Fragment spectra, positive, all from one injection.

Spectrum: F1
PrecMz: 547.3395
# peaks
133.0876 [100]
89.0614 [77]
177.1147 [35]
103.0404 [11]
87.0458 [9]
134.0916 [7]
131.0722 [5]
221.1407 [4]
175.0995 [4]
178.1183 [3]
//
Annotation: [M+H]+ of C24H50O13; best candidate, uncertain: dodecaethylene glycol, OCCOCCOCCOCCOCCOCCOCCOCCOCCOCCOCCOCCO. (p = 0.69). Eluted at 197 s.
Chance of each structure for C24H50O13 [M+H]+: dodecaethylene glycol, OCCOCCOCCOCCOCCOCCOCCOCCOCCOCCOCCOCCO (0.69) | not listed (0.31)

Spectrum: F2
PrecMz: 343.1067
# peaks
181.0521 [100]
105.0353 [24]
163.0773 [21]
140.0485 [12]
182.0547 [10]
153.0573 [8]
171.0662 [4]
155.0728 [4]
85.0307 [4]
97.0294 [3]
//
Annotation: [M+H-H2O]+ of C15H20O10; a weak lead is COc1cc(C(=O)OCC2OC(O)C(O)C(O)C2O)cc(OC)c1O or something close to it. (p = 0.51). Eluted at 198 s.
Chance of each structure for C15H20O10 [M+H-H2O]+: COc1cc(C(=O)OCC2OC(O)C(O)C(O)C2O)cc(OC)c1O (0.30) | Benzoic acid + 1O, 2MeO, O-Hex, COc1cc(C(=O)OC2OC(CO)C(O)C(O)C2O)cc(OC)c1O (0.08) | COc1cc(C(=O)OC2C(O)OC(CO)C(O)C2O)cc(OC)c1O (0.05) | COc1cc(C(=O)OC2C(O)C(O)OC(CO)C2O)cc(OC)c1O (in silico) (0.04) | not listed (0.53)

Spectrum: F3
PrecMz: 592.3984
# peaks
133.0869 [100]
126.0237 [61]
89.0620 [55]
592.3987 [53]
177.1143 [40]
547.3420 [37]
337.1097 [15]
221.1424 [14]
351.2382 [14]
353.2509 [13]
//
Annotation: Ion formula probably C26H58NO13+. A better scan would help confirm this. (p = 0.67). Eluted at 199 s.
Chance of each structure for C26H54O13 [M+NH4]+: CCOCCOCCOCCOCCOCCOCCOCCOCCOCCOCCOCCOCCO (0.27) | OCCOCCOCCOCCOCCOCCCCOCCOCCOCCOCCOCCOCCO (0.03) | not listed (0.70)

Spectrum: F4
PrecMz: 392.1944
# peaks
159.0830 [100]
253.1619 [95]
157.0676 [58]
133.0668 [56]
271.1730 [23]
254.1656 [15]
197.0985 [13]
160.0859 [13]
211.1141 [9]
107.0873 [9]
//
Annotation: Ion formula probably C21H30NO4S+. Class: Steroids and steroid derivatives. A better scan would help confirm this. (p = 0.85). Eluted at 202 s.

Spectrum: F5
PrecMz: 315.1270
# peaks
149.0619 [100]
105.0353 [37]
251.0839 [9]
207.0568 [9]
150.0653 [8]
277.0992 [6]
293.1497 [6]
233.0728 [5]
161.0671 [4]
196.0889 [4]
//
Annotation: Likely Diethylene glycol dibenzoate, O=C(OCCOCCOC(=O)c1ccccc1)c1ccccc1 or a close isomer (C18H18O5, [M+H]+). (p = 0.85). Eluted at 202 s.
Chance of each structure for C18H18O5 [M+H]+: Diethylene glycol dibenzoate, O=C(OCCOCCOC(=O)c1ccccc1)c1ccccc1 (0.46) | not listed (0.54)

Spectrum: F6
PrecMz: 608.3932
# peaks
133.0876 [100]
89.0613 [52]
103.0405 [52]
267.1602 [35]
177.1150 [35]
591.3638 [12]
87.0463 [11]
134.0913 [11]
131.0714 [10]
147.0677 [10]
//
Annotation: Ion formula probably C26H58NO14+. A better scan would help confirm this. (p = 0.62). Eluted at 205 s.

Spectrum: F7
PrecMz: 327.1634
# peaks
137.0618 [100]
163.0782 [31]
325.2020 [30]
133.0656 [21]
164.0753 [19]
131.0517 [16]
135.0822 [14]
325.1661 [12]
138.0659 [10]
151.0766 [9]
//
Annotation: Ion formula probably C20H23O4+. A better scan would help confirm this. (p = 0.68). Eluted at 206 s.
Chance of each structure: Secoisolariciresinol, COc1cc(CC(CO)C(CO)Cc2ccc(O)c(OC)c2)ccc1O as [M+H-2H2O]+ (0.16) | CC=Cc1cc(OC)c2c(c1)C(C)C(c1ccc(O)c(OC)c1)O2 as [M+H]+ (0.03) | not listed (0.81)

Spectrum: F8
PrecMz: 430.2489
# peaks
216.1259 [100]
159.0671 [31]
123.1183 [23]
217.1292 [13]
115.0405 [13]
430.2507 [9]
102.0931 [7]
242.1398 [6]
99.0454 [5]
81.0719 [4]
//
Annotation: [M+H]+ of C21H35NO8, probably COC(=O)CCC(=O)OCCN1C(C)(C)CC(OC(=O)CCC(=O)OC)CC1(C)C. (p = 0.77). Eluted at 207 s.
Chance of each structure for C21H35NO8 [M+H]+: COC(=O)CCC(=O)OCCN1C(C)(C)CC(OC(=O)CCC(=O)OC)CC1(C)C (0.77) | not listed (0.23)

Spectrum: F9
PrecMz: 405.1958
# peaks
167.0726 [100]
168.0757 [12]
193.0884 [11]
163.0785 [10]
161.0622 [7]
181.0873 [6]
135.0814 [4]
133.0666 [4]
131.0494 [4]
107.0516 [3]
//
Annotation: C22H29O7+; most likely C22H28O7 as [M+H]+. No structure assigned. A better scan would help confirm this. (p = 0.72). Eluted at 209 s.

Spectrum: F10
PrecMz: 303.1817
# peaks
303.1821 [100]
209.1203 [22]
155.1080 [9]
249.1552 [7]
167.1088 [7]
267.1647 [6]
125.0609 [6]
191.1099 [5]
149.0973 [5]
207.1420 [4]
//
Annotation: Ion formula probably C15H27O6+. (p = 0.53). Eluted at 209 s.
Chance of each structure for C15H26O6 [M+H]+: CC(=O)CC1OCC(CC2OC2C(C)C(C)O)C(O)C1O (0.19) | CC1(C)OC23C(O)C1C(O)C(O)C2(C)C(O)CCC3(C)O (0.03) | not listed (0.78)

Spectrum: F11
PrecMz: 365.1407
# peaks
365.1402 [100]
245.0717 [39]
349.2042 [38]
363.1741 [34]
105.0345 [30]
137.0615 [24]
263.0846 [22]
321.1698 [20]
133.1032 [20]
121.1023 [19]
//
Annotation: Ion formula probably C20H22NaO5+. A better scan would help confirm this. (p = 0.70). Eluted at 211 s.

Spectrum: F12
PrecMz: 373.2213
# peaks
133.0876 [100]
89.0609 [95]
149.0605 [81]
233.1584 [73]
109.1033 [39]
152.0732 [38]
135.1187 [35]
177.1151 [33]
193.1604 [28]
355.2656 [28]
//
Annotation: Ion formula probably C19H33O7+. (p = 0.63). Eluted at 216 s.
Chance of each structure for C19H32O7 [M+H]+: CC(=O)C=CC1C(C)CC(OC2OC(CO)C(O)C(O)C2O)CC1(C)C (0.21) | CC1=CC(=O)CC(C)(C)C1CCC(C)OC1OC(CO)C(O)C(O)C1O (0.09) | Megastigm-5-en-4-one 9-glucoside, CC1=C(CCC(C)OC2OC(CO)C(O)C(O)C2O)C(C)(C)CCC1=O (0.03) | not listed (0.67)

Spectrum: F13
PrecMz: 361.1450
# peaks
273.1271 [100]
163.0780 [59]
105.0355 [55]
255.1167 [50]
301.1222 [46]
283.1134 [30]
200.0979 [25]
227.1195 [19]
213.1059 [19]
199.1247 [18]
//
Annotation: Ion formula probably C18H21N2O6+. A better scan would help confirm this. (p = 0.69). Eluted at 218 s.

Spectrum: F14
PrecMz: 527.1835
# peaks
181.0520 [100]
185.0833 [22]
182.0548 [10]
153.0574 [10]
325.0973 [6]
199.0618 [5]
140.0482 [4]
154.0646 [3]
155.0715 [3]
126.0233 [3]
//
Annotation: Ion formula probably C24H31O13+. A better scan would help confirm this. (p = 0.72). Eluted at 225 s.
Chance of each structure for C24H30O13 [M+H]+: COc1cc(C(=O)OCC2OC(Oc3cc(OC)c(OC)c(OC)c3)C(O)C(O)C2O)cc(OC)c1O (0.15) | not listed (0.85)

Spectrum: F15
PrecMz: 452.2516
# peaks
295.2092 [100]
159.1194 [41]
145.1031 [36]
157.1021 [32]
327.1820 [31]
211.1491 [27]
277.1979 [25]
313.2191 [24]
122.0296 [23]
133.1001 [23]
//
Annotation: C24H38NO5S+; most likely C24H37NO5S as [M+H]+. No structure assigned. (p = 0.71). Eluted at 227 s.

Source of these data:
Species: Homo sapiens
Instrument: maXis
Preparation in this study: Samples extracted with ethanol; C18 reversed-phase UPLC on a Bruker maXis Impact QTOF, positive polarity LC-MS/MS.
Clinical group: healthy late preterm infant
Method: C18 RP-UPLC maXis Impact positive mode
Material: feces
Tags: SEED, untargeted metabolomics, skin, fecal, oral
